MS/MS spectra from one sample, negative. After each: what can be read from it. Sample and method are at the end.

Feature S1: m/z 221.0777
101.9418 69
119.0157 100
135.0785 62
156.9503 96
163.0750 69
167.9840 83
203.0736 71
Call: Ion formula probably C7H13N2O6-. This scan alone may not settle the call. Much of the strong signal is not assigned to this ion. Observed at 5.4 min. Collision energy 15.

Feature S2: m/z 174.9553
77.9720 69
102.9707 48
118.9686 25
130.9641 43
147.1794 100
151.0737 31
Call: Ion formula probably CH5O6P2-. This scan alone may not settle the call. Much of the strong signal is not assigned to this ion. Observed at 5.5 min. Collision energy 15.

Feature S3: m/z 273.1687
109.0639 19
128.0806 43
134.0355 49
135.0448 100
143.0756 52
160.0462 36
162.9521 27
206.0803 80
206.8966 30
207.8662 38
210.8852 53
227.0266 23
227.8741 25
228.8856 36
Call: Composition C14H25O5-; not identified further. This scan alone may not settle the call. Much of the strong signal is not assigned to this ion. Observed at 5.6 min. Collision energy 15.

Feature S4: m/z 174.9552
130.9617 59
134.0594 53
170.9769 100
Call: Ion formula probably CH5O6P2-. This scan alone may not settle the call. Much of the strong signal is not assigned to this ion. Observed at 5.6 min. Collision energy 15.

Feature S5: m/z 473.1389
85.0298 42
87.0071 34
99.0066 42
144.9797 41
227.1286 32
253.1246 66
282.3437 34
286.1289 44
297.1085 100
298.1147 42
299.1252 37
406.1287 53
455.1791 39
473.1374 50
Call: Mass differences fit C6H8O6 to 297.1085. Observed at 5.8 min. Collision energy 15.

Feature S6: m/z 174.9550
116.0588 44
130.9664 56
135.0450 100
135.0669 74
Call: Reads as inorganic or metal-containing ion. This scan alone may not settle the call. The spectrum may be mixed. Observed at 5.9 min. Collision energy 15.

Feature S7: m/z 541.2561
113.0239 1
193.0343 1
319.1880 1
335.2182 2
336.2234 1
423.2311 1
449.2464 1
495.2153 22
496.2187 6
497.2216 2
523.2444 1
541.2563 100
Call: Mass differences fit C2H6O to 495.2153. Formula candidates: C29H37N2O8- 0.36. Observed at 6.0 min. Collision energy 15.

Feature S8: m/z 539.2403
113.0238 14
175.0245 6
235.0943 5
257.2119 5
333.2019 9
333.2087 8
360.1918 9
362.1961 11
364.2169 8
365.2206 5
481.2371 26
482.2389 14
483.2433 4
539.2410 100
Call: Formula candidates: C29H35N2O8- 0.09. Observed at 6.5 min. Collision energy 15.

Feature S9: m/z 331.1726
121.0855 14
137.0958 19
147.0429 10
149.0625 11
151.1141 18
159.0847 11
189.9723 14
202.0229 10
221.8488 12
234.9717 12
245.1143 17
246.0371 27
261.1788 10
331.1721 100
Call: No confident match or formula. Observed at 7.1 min. Collision energy 15.

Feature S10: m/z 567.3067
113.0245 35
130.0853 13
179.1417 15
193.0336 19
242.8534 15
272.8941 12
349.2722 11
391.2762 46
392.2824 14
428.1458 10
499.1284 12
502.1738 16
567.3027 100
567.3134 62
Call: Mass differences fit C6H8O6 to 391.2762. Observed at 7.6 min. Collision energy 15.

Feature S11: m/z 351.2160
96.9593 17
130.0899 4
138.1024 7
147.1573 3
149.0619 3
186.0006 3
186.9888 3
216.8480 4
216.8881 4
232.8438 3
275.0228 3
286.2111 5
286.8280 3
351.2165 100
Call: Ion formula probably C20H31O5-. This ion alone may not settle the call. Observed at 7.7 min. Collision energy 15.

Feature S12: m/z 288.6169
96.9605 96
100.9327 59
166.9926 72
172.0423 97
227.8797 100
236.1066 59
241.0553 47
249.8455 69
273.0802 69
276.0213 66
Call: Reads as inorganic or metal-containing ion. This scan alone may not settle the call. The spectrum may be mixed. Observed at 7.7 min. Collision energy 15.

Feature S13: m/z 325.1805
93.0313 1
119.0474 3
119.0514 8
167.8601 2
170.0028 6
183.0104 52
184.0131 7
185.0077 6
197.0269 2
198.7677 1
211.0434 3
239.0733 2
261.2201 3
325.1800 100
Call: Probably not a sample metabolite as such: iron adduct ion, FeC12H33N2O4-. Observed at 7.8 min. Collision energy 15.

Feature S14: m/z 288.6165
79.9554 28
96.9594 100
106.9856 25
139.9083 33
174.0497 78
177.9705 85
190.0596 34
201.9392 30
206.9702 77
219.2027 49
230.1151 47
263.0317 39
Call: Reads as multiply charged ion. This ion alone may not settle the call. Observed at 7.8 min. Collision energy 15.

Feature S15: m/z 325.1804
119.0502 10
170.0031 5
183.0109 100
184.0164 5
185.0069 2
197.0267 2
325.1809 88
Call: Probably not a sample metabolite as such: iron adduct ion, FeC12H33N2O4-. Observed at 7.9 min. Collision energy 15.

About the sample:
Acquired on: Waters SYNAPT G2-S
